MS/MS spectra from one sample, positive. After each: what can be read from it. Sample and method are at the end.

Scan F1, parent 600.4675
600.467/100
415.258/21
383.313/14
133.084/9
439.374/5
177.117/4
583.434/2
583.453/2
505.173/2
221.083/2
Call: Ion formula probably C30H66NO10+. This spectrum alone may not be enough to confirm it. RT 473 s.

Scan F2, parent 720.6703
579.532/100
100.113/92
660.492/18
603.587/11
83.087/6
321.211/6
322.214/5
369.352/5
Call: By mass alone: 100.113 C6H14N+, 83.087 C6H11+. RT 485 s.

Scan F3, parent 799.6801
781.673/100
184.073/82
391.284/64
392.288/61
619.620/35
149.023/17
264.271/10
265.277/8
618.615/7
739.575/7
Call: Neutral losses: H2O to 781.673, C6H12O6 to 619.620. RT 489 s.

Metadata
Organism: Mus musculus
Study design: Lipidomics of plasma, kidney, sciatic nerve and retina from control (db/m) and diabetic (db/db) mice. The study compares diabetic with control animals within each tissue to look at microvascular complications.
Sample metadata: genotype: db/db; enos background: +/+; material: plasma; health: diabetic
Title: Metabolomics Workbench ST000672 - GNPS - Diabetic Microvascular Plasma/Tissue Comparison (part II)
